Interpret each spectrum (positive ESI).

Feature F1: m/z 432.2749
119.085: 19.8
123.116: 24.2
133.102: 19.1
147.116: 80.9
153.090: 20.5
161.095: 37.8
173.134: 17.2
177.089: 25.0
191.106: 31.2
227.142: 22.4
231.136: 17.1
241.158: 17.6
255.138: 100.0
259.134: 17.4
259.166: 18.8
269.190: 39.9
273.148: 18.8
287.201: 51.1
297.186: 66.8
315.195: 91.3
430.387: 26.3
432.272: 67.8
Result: Ion formula probably C25H38NO5+. Estimated probability 0.82. Eluted at 424 s.

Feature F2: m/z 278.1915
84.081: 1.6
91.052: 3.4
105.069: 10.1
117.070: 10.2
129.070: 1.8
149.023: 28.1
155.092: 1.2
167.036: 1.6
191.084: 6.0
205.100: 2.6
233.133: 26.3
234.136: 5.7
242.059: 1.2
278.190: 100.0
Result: The ion is C20H24N+. Likely class: Dibenzocycloheptenes. A better scan would help confirm this. Estimated probability 0.96. Eluted at 427 s.

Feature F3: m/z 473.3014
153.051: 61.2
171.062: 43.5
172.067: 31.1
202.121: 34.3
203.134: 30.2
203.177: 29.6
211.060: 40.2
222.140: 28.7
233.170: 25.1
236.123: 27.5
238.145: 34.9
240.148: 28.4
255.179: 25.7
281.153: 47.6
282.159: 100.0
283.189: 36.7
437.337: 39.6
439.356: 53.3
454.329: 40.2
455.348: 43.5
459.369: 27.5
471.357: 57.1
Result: Ion formula probably C27H41N2O5+. This ion alone may not settle the call. Estimated probability 0.80. Eluted at 428 s.

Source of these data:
Sample origin: Euphorbia weberbaueri
Instrument: Maxis II q-TOF
Preparation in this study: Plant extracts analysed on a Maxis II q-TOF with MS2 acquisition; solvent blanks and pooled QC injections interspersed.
Data set: Various plant parts
